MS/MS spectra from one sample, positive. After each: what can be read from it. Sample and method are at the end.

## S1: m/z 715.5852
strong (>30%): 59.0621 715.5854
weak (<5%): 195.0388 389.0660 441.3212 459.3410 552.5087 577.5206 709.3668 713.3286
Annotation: Tentative composition C43H80NaO6+. This ion alone may not settle the call. Observed at 9.3 min.

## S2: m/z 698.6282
strong (>30%): 341.3046 [C21H41O3+] 397.3299 [C24H45O4+] 425.3435 425.3660 551.5053 [C35H67O4+] 663.6219
medium (5-30%): 439.3759 [C27H51O4+] 453.3608 453.3954 [C28H53O4+] 523.4736 [C33H63O4+] 551.4804 551.4932 565.5097 565.5253 [C39H67NO+•]
Annotation: The ion is C42H84NO6+. Class: Glycerolipids. Confidence 1.00. Observed at 9.4 min.

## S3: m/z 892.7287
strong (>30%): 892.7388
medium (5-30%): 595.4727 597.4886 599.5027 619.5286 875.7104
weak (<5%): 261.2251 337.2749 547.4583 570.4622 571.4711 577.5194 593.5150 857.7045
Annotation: Tentative composition C57H96NO6+. Observed at 9.7 min.

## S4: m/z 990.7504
strong (>30%): 990.7515 [C65H100NO6+ (precursor)]
medium (5-30%): 645.4832 671.5040 [C45H67O4+] 796.6451
weak (<5%): 647.4884 669.4869 [C45H65O4+] 795.6544 [C51H87O6+] 796.6164 [C57H80O2+•] 796.6734 [C58H86N+] 839.7615 847.6631 [C58H87O4+] 909.5266 927.5392 973.7217
Annotation: Tentative composition C65H100NO6+. Class: Glycerolipids. Confidence 0.76. Observed at 9.8 min.

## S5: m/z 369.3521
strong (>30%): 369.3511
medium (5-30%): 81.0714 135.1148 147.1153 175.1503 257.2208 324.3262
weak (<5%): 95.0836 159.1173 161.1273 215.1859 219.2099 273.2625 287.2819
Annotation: Tentative composition C27H45+. Observed at 9.8 min.

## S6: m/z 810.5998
strong (>30%): 810.5962 [C46H85NO8P+ (precursor)]
medium (5-30%): 184.0732 [C5H15NO4P+] 551.5012 [C35H67O4+]
weak (<5%): 523.4686 537.4727 579.5344 [C37H71O4+] 751.4989 751.5328 [C43H76O8P+ (C3H9N lost)] 793.6924 807.9832
Annotation: Probably PC 38:4, C46H84NO8P, as [M+H]+. Confidence 0.84. Observed at 9.8 min.

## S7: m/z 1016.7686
strong (>30%): 1016.7645 [C67H102NO6+ (precursor)]
medium (5-30%): 671.4951 [C44H65NO4+•] 695.4962 [C46H65NO4+•] 821.6683 [C53H89O6+] 822.6534 [C59H84NO+] 999.7338
weak (<5%): 195.0364 203.1784 [C15H23+] 385.2715 [C25H37O3+] 671.5185 [C49H67O+] 822.6805 [C56H88NO3+] 873.6993 [C57H93O6+] 917.7041 [C62H93O5+ (C5H9NO lost)] 999.6497
Annotation: Tentative composition C67H102NO6+. The call may need more than this one scan. Confidence 0.68. Observed at 9.8 min.

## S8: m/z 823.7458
strong (>30%): 823.7487 [C50H99N2O6+ (precursor)]
medium (5-30%): 523.4641 524.4731 525.4800 526.4813 [C32H64NO4+] 548.4750 549.4772 [C34H63NO4+•] 550.4836 [C34H64NO4+] 551.4935 552.4977 [C34H66NO4+] 576.5034 577.5099 [C36H67NO4+•] 578.5126 [C36H68NO4+]
weak (<5%): 522.4625
Annotation: Tentative composition C50H99N2O6+. Confidence 0.58. Observed at 10.2 min.

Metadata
Sample origin: Homo sapiens
Clinical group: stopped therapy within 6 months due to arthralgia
Material: serum
Treatment: before aromatase inhibitor therapy
Time: baseline
Method: positive mode
Study: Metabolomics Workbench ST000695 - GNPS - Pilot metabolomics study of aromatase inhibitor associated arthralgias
